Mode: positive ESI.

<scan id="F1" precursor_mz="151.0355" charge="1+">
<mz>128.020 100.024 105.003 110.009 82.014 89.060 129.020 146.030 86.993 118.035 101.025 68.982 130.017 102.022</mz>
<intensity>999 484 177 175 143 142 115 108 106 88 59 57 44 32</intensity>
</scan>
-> Probably not a sample metabolite as such: magnesium adduct ion, MgC5H7N2O2+. Observed at 4.9 min.

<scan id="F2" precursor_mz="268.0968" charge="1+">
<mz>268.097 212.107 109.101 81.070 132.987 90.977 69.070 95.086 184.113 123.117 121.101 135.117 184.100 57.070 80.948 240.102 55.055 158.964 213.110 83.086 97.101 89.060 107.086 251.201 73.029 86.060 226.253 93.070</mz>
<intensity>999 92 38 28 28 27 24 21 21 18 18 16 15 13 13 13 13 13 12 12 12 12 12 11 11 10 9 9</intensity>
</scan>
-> Composition C16H14NO3+; not identified further. A better scan would help confirm this. Observed at 4.8 min.

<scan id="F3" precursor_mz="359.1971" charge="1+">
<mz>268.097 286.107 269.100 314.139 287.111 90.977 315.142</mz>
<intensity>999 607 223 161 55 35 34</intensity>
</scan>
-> Ion formula probably C20H27N2O4+. Much of the strong signal is not assigned to this ion. Observed at 4.7 min.

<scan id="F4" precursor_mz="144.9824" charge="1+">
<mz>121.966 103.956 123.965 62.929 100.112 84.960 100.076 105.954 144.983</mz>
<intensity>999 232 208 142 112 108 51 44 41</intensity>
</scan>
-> Reads as inorganic or metal-containing ion. Observed at 4.9 min.

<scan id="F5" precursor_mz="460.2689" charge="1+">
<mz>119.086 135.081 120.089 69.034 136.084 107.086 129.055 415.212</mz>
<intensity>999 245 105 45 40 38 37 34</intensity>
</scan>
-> Fragments with one fitting formula: 135.081 C9H11O+, 119.086 C9H11+. Formula: undetermined. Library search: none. Observed at 4.8 min.

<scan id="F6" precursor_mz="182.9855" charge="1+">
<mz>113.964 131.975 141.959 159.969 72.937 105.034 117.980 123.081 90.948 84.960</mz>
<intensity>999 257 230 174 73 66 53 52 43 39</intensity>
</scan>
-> Reads as inorganic or metal-containing ion. Observed at 4.8 min.

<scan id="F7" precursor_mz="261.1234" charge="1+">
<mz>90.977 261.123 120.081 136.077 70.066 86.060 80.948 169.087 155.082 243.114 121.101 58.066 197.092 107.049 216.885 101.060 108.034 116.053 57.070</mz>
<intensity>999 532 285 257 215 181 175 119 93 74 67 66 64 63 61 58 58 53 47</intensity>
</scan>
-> Composition C14H17N2O3+; not identified further. Observed at 4.9 min.

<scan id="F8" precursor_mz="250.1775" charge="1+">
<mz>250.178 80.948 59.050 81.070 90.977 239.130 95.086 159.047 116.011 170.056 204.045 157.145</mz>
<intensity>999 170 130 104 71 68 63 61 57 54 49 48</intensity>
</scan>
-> Composition C13H25NNaO2+; not identified further. Another ion of the same compound would help confirm this. Observed at 4.8 min.

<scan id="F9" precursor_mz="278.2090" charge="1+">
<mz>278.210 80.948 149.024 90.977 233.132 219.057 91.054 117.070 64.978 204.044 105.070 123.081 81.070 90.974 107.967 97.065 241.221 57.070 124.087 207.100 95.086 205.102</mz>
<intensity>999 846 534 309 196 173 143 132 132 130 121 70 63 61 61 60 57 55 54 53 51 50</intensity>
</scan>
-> Composition C15H29NNaO2+; not identified further. Another ion of the same compound would help confirm this. Observed at 4.8 min.

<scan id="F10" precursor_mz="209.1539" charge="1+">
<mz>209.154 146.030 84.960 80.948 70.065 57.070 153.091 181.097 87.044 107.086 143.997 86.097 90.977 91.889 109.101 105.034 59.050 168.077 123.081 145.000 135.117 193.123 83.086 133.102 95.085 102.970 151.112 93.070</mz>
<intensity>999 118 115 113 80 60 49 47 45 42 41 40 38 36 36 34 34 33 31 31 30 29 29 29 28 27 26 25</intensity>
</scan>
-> Precursor loses C4H8 to 153.091. Fragments with one fitting formula: 153.091 C9H13O2+, 151.112 C10H15O+, 135.117 C10H15+, 133.102 C10H13+, 123.081 C8H11O+, 109.101 C8H13+, 107.086 C8H11+, 95.085 C7H11+, 93.070 C7H9+, 87.044 C4H7O2+, 86.097 C5H12N+, 83.086 C6H11+, 59.050 C3H7O+, 57.070 C4H9+. Possible markers: 86.097 (leucine or isoleucine immonium). Formula: undetermined. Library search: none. Observed at 4.8 min.

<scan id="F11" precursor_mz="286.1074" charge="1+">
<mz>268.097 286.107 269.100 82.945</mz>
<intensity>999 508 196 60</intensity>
<ann>"C16H14NO3+ (loss of H2O)" "C16H16NO4+ (precursor)" "" ""</ann>
</scan>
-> Likely Coumarin 343, O=C(O)c1cc2cc3c4c(c2oc1=O)CCCN4CCC3 (C16H15NO4, [M+H]+). Class: Coumarins and derivatives. Observed at 4.7 min.
Candidates for C16H15NO4 [M+H]+, with the chance of each: Coumarin 343, O=C(O)c1cc2cc3c4c(c2oc1=O)CCCN4CCC3 (75%) | not listed (25%)

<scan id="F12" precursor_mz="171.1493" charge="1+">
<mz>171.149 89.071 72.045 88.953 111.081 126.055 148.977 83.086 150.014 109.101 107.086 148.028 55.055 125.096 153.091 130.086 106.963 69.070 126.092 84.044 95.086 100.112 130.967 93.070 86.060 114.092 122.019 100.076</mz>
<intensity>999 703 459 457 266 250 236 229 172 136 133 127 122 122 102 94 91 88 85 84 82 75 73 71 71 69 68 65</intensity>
<ann>"C9H19N2O+ (precursor)" "C3H9N2O+ (loss of C6H10)" "C3H6NO+ (loss of C6H13N)" "" "C7H11O+ (loss of C2H8N2)" "" "" "C6H11+ (loss of C3H8N2O)" "" "C8H13+ (loss of CH6N2O)" "C8H11+ (loss of CH8N2O)" "" "C4H7+" "C8H13O+ (loss of CH6N2)" "" "" "" "C5H9+" "C7H12NO+ (loss of C2H7N)" "C4H6NO+ (loss of C5H13N)" "C7H11+ (loss of C2H8N2O)" "C6H14N+ (loss of C3H5NO)" "" "C7H9+ (loss of C2H10N2O)" "C4H8NO+ (loss of C5H11N)" "C6H12NO+ (loss of C3H7N)" "" "C5H10NO+ (loss of C4H9N)"</ann>
</scan>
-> Ion C9H19N2O+, likely [M+H]+ of C9H18N2O; structure open. Observed at 4.9 min.

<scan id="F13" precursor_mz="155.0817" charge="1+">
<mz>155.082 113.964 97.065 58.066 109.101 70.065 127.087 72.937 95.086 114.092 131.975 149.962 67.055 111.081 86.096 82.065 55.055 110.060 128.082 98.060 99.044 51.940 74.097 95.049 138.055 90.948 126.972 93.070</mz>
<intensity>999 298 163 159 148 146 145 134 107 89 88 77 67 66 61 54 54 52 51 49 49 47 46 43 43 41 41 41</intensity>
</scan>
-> Composition C7H11N2O2+; not identified further. Observed at 4.9 min.

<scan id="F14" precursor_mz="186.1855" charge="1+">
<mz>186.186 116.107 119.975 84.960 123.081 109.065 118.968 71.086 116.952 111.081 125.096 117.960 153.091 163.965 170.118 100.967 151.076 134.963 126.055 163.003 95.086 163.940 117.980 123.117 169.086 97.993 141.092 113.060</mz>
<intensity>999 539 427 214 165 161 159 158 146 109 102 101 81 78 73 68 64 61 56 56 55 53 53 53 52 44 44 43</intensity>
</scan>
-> Ion C11H24NO+, likely [M+H]+ of C11H23NO; structure open. Observed at 4.8 min.

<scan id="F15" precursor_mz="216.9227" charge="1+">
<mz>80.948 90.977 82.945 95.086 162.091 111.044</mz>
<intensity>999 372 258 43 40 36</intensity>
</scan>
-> Probably not a sample metabolite as such: salt cluster ion, C2O2ClF3Na3+. Observed at 5.0 min.

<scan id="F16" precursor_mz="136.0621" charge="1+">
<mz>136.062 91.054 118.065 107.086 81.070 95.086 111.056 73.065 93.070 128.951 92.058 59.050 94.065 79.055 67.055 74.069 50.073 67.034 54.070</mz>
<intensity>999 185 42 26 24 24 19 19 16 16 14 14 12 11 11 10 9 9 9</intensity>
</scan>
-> Ion formula probably C5H6N5+. A better scan would help confirm this. Observed at 4.7 min.

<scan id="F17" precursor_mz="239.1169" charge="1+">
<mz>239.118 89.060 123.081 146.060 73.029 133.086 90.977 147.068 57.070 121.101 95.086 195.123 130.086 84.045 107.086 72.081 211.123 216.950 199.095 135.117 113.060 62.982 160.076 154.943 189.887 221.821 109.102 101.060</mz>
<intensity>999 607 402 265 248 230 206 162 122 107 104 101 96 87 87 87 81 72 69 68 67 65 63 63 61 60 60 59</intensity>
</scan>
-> Precursor loses CO to 211.123. Fragments with one fitting formula: 135.117 C10H15+, 133.086 C6H13O3+, 130.086 C6H12NO2+, 123.081 C8H11O+, 121.101 C9H13+, 109.102 C8H13+, 107.086 C8H11+, 101.060 C5H9O2+, 95.086 C7H11+, 89.060 C4H9O2+, 84.045 C4H6NO+, 73.029 C3H5O2+, 72.081 C4H10N+, 57.070 C4H9+. Possible markers: 133.086 (polyethylene glycol unit), 89.060 (polyethylene glycol unit). Formula: undetermined. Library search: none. Observed at 4.7 min.

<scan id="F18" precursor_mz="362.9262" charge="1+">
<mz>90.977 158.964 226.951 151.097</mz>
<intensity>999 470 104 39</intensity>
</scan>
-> Probably not a sample metabolite as such: salt cluster ion, C5H5O10Na6+. Observed at 4.8 min.

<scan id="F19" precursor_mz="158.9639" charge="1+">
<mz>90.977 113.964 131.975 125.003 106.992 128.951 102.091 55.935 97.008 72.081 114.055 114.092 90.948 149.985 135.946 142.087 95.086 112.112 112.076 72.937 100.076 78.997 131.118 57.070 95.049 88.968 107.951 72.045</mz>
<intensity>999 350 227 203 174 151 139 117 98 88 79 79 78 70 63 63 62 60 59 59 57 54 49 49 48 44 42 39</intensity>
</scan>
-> Formula: undetermined. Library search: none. Observed at 4.7 min.

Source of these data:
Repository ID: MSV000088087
